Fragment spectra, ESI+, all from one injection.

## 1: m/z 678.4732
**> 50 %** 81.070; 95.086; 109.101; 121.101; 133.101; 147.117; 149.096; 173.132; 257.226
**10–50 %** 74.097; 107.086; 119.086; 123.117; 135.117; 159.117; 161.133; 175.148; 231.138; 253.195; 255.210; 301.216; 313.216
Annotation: Tentative composition C42H64NO6+. Estimated probability 0.65. RT 580 s.
Peak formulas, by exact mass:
- 313.216 C21H29O2+
- 301.216 C20H29O2+
- 257.226 C19H29+
- 255.210 C19H27+
- 253.195 C19H25+
- 231.138 C15H19O2+
- 175.148 C13H19+
- 149.096 C10H13O+
- 119.086 C9H11+
- 109.101 C8H13+
- 107.086 C8H11+
- 95.086 C7H11+
- 81.070 C6H9+

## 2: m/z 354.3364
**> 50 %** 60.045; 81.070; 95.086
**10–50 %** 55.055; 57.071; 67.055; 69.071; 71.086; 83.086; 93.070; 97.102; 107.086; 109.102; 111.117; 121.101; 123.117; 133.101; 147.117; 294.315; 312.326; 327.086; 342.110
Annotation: Ion C22H44NO2+, likely [M+H]+ of C22H43NO2; structure open. Estimated probability 0.80. RT 580 s.
Peak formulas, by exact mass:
- 312.326 C20H42NO+ (C2H2O lost)
- 294.315 C20H40N+ (C2H4O2 lost)
- 111.117 C8H15+
- 109.102 C8H13+
- 107.086 C8H11+
- 97.102 C7H13+
- 95.086 C7H11+
- 93.070 C7H9+
- 83.086 C6H11+
- 81.070 C6H9+
- 71.086 C5H11+
- 69.071 C5H9+
- 67.055 C5H7+
- 60.045 C2H6NO+
- 57.071 C4H9+
- 55.055 C4H7+

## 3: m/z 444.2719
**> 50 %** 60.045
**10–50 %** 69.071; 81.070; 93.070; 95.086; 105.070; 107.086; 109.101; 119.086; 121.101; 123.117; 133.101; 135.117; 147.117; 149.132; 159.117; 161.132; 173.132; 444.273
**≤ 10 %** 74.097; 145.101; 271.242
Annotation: Tentative composition C24H39NNaO5+. This ion alone may not settle the call. Estimated probability 0.83. RT 582 s.
Peak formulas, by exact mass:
- 444.273 precursor
- 271.242 C20H31+ (C4H8NNaO5 lost)
- 119.086 C9H11+
- 109.101 C8H13+
- 107.086 C8H11+
- 105.070 C8H9+
- 95.086 C7H11+
- 93.070 C7H9+
- 81.070 C6H9+
- 74.097 C4H12N+
- 69.071 C5H9+
- 60.045 C2H6NO+

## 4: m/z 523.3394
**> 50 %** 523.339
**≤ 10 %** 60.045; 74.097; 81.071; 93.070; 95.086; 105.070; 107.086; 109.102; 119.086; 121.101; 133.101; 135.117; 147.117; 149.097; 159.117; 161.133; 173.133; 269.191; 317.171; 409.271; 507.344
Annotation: The ion is C31H48NaO5+. This ion alone may not settle the call. Estimated probability 0.95. RT 582 s.
Peak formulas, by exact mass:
- 523.339 precursor
- 409.271 C25H38NaO3+ (C6H10O2 lost)
- 269.191 C19H25O+
- 149.097 C10H13O+
- 119.086 C9H11+
- 109.102 C8H13+
- 107.086 C8H11+
- 105.070 C8H9+
- 95.086 C7H11+
- 93.070 C7H9+
- 81.071 C6H9+

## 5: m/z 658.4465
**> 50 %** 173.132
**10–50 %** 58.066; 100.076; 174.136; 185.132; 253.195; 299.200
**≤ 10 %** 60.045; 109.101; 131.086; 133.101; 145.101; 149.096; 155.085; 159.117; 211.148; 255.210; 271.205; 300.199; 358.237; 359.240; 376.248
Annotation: Candidate ion formulas, none certain: C42H60NO5+, score 0.51. Under C42H60NO5+: fragment formulas: 376.248 C22H34NO4+, 358.237 C22H32NO3+, 299.200 C20H27O2+, 271.205 C19H27O+, 255.210 C19H27+, 253.195 C19H25+, 211.148 C16H19+, 100.076 C5H10NO+, 60.045 C2H6NO+, 58.066 C3H8N+. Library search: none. RT 582 s.

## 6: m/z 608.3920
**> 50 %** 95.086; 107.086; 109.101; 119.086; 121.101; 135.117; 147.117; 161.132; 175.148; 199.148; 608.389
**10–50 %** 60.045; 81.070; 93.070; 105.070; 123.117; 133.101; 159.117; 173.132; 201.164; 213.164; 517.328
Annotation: Candidate ion formulas, none certain: C30H59NO9P+, score 0.73. If right, neutral C30H58NO9P, [M+H]+. Under C30H59NO9P+: peaks explained: 517.328 C27H50O7P+, 213.164 C16H21+, 201.164 C15H21+, 199.148 C15H19+, 175.148 C13H19+, 119.086 C9H11+, 109.101 C8H13+, 107.086 C8H11+, 105.070 C8H9+, 95.086 C7H11+, 93.070 C7H9+, 81.070 C6H9+, 60.045 C2H6NO+. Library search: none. RT 583 s.

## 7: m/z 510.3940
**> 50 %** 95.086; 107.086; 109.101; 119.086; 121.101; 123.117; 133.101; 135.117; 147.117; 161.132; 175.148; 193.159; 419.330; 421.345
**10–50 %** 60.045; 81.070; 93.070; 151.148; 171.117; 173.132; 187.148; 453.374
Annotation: Tentative composition C33H52NO3+. This ion alone may not settle the call. Estimated probability 0.80. RT 584 s.
Peak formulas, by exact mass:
- 453.374 C31H49O2+ (C2H3NO lost)
- 419.330 C30H43O+ (C3H9NO2 lost)
- 193.159 C13H21O+
- 187.148 C14H19+
- 175.148 C13H19+
- 151.148 C11H19+
- 119.086 C9H11+
- 109.101 C8H13+
- 107.086 C8H11+
- 95.086 C7H11+
- 93.070 C7H9+
- 81.070 C6H9+
- 60.045 C2H6NO+

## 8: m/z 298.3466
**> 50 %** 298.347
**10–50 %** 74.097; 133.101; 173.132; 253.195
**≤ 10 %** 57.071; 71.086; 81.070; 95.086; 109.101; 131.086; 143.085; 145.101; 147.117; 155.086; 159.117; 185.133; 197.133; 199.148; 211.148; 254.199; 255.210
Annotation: The ion is C20H44N+. RT 585 s.

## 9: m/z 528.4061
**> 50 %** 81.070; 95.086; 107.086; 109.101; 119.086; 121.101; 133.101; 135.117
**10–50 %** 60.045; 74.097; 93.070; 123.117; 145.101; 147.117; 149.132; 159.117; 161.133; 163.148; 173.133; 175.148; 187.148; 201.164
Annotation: Tentative composition C33H54NO4+. Estimated probability 0.69. RT 585 s.
Peak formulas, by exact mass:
- 201.164 C15H21+
- 187.148 C14H19+
- 175.148 C13H19+
- 163.148 C12H19+
- 119.086 C9H11+
- 109.101 C8H13+
- 107.086 C8H11+
- 95.086 C7H11+
- 93.070 C7H9+
- 81.070 C6H9+
- 74.097 C4H12N+
- 60.045 C2H6NO+

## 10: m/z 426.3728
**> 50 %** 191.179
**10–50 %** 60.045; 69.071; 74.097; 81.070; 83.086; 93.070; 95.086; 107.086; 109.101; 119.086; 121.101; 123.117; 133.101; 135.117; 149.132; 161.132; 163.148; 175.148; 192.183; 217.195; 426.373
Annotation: Tentative composition C29H48NO+. Estimated probability 0.70. RT 586 s.
Peak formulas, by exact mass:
- 426.373 precursor
- 217.195 C16H25+
- 191.179 C14H23+
- 175.148 C13H19+
- 163.148 C12H19+
- 119.086 C9H11+
- 109.101 C8H13+
- 107.086 C8H11+
- 95.086 C7H11+
- 93.070 C7H9+
- 83.086 C6H11+
- 81.070 C6H9+
- 74.097 C4H12N+
- 69.071 C5H9+
- 60.045 C2H6NO+

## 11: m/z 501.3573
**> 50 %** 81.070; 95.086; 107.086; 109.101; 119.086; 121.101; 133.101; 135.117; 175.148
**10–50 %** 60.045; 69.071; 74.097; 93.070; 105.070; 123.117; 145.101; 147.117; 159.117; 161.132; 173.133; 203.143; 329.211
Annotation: Ion C31H49O5+, likely [M+H]+ of C31H48O5; structure open. Estimated probability 0.74. RT 587 s.
Peak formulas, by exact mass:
- 329.211 C21H29O3+ (C10H20O2 lost)
- 203.143 C14H19O+
- 175.148 C13H19+
- 119.086 C9H11+
- 109.101 C8H13+
- 107.086 C8H11+
- 105.070 C8H9+
- 95.086 C7H11+
- 93.070 C7H9+
- 81.070 C6H9+
- 69.071 C5H9+

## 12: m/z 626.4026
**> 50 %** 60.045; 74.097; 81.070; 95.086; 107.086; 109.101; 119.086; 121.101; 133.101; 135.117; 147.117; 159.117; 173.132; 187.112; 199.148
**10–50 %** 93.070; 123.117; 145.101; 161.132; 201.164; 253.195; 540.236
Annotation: Small ions: 119.086 C9H11+, 109.101 C8H13+, 107.086 C8H11+, 95.086 C7H11+, 93.070 C7H9+, 81.070 C6H9+. No formula scored well. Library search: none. RT 587 s.

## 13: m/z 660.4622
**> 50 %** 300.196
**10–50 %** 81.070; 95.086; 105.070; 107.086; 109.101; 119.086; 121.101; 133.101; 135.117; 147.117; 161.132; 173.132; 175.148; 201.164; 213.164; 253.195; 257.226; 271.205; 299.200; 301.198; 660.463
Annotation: Tentative composition C42H62NO5+. This ion alone may not settle the call. Estimated probability 0.53. RT 588 s.
Peak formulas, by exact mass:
- 660.463 precursor
- 300.196 C19H26NO2+
- 299.200 C20H27O2+
- 271.205 C19H27O+
- 257.226 C19H29+
- 253.195 C19H25+
- 213.164 C16H21+
- 201.164 C15H21+
- 175.148 C13H19+
- 119.086 C9H11+
- 109.101 C8H13+
- 107.086 C8H11+
- 105.070 C8H9+
- 95.086 C7H11+
- 81.070 C6H9+

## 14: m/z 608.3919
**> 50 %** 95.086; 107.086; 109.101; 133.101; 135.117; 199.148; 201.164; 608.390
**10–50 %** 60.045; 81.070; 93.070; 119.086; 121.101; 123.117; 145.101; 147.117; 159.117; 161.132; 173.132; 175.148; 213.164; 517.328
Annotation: Precursor loses C3H9NO2 to 517.328. Candidate ion formulas, none certain: C30H59NO9P+, score 0.68. If right, neutral C30H58NO9P, [M+H]+. Under C30H59NO9P+: assigned ions: 517.328 C27H50O7P+, 213.164 C16H21+, 201.164 C15H21+, 199.148 C15H19+, 175.148 C13H19+, 119.086 C9H11+, 109.101 C8H13+, 107.086 C8H11+, 95.086 C7H11+, 93.070 C7H9+, 81.070 C6H9+, 60.045 C2H6NO+. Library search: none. RT 589 s.

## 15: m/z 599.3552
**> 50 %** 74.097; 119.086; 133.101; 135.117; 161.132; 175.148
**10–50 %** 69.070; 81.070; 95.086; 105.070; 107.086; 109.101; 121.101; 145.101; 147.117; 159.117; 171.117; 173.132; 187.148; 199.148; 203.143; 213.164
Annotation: Tentative composition C33H52NaO8+. Estimated probability 0.77. RT 590 s.
Peak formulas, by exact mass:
- 213.164 C16H21+
- 203.143 C14H19O+
- 199.148 C15H19+
- 187.148 C14H19+
- 175.148 C13H19+
- 119.086 C9H11+
- 109.101 C8H13+
- 107.086 C8H11+
- 105.070 C8H9+
- 95.086 C7H11+
- 81.070 C6H9+
- 69.070 C5H9+

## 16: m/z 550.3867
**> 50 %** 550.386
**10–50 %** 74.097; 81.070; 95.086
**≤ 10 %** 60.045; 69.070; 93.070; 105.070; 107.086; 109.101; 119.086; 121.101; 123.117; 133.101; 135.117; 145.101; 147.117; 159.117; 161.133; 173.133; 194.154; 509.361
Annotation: Ion C33H53NNaO4+, likely [M+Na]+ of C33H53NO4; structure open. This ion alone may not settle the call. Estimated probability 0.71. RT 591 s.
Peak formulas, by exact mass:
- 550.386 precursor
- 509.361 C31H50NaO4+ (C2H3N lost)
- 194.154 C12H20NO+
- 119.086 C9H11+
- 109.101 C8H13+
- 107.086 C8H11+
- 105.070 C8H9+
- 95.086 C7H11+
- 93.070 C7H9+
- 81.070 C6H9+
- 74.097 C4H12N+
- 69.070 C5H9+
- 60.045 C2H6NO+

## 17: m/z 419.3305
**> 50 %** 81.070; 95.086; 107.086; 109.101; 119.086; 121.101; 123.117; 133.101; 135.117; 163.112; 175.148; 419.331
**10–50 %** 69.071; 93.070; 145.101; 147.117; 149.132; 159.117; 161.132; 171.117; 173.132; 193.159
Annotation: Tentative composition C30H43O+. Estimated probability 0.76. RT 591 s.
Peak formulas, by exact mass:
- 419.331 precursor
- 193.159 C13H21O+
- 175.148 C13H19+
- 163.112 C11H15O+
- 119.086 C9H11+
- 109.101 C8H13+
- 107.086 C8H11+
- 95.086 C7H11+
- 93.070 C7H9+
- 81.070 C6H9+
- 69.071 C5H9+

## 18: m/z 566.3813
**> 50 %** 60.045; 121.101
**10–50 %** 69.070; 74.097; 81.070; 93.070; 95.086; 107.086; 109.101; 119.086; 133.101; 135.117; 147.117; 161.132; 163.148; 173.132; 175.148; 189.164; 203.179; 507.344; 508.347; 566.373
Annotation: Small ions: 163.148 C12H19+, 119.086 C9H11+, 109.101 C8H13+, 107.086 C8H11+, 95.086 C7H11+, 93.070 C7H9+, 81.070 C6H9+. No formula scored well. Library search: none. RT 592 s.

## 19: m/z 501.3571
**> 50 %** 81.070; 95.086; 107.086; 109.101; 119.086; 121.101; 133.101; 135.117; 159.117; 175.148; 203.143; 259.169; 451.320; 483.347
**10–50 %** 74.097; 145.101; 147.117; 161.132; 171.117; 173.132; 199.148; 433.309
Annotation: Ion C31H49O5+, likely [M+H]+ of C31H48O5; structure open. Estimated probability 0.84. RT 592 s.
Peak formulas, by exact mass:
- 483.347 C31H47O4+ (H2O lost)
- 451.320 C30H43O3+ (CH6O2 lost)
- 433.309 C30H41O2+ (CH8O3 lost)
- 259.169 C17H23O2+
- 203.143 C14H19O+
- 199.148 C15H19+
- 175.148 C13H19+
- 119.086 C9H11+
- 109.101 C8H13+
- 107.086 C8H11+
- 95.086 C7H11+
- 81.070 C6H9+

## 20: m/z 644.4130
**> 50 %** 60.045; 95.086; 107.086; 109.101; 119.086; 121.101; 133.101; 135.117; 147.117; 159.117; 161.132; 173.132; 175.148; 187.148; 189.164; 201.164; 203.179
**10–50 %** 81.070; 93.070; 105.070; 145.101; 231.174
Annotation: Small ions: 119.086 C9H11+, 109.101 C8H13+, 107.086 C8H11+, 105.070 C8H9+, 95.086 C7H11+, 93.070 C7H9+, 81.070 C6H9+. Candidate ion formulas, none certain: C30H63NO11P+, score 0.20; C35H59NNaO8+, score 0.08. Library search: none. RT 592 s.

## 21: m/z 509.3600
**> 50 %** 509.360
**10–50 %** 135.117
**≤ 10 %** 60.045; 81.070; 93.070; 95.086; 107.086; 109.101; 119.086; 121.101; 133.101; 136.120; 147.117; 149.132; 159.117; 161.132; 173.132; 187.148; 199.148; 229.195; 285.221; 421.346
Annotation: Ion C31H50NaO4+, likely [M+Na]+ of C31H50O4; structure open. This ion alone may not settle the call. Estimated probability 0.74. RT 592 s.
Peak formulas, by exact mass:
- 509.360 precursor
- 421.346 C30H45O+ (CH5NaO3 lost)
- 285.221 C20H29O+
- 229.195 C17H25+
- 199.148 C15H19+
- 187.148 C14H19+
- 119.086 C9H11+
- 109.101 C8H13+
- 107.086 C8H11+
- 95.086 C7H11+
- 93.070 C7H9+
- 81.070 C6H9+

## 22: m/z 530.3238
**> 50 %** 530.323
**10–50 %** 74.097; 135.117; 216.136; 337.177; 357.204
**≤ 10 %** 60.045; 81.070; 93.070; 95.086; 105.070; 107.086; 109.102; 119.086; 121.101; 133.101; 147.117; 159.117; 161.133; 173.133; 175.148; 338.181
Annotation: Candidate ion formulas, none certain: C27H49NO7P+, score 0.57. If right, neutral C27H48NO7P, [M+H]+. Under C27H49NO7P+: assigned ions: 357.204 C15H34O7P+, 337.177 C15H30O6P+, 175.148 C13H19+, 119.086 C9H11+, 109.102 C8H13+, 107.086 C8H11+, 105.070 C8H9+, 95.086 C7H11+, 93.070 C7H9+, 81.070 C6H9+, 74.097 C4H12N+, 60.045 C2H6NO+. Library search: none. RT 593 s.

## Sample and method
Source given for the study: environmental samples
Acquired on: Q Exactive HF
Preparation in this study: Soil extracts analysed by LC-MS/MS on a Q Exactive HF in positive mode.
Material: forest soil
Setting: forest
Method: positive mode LC-MS/MS, Q Exactive HF
Dataset: Tuebingen Forest Soil Meta-Metabolome
MassIVE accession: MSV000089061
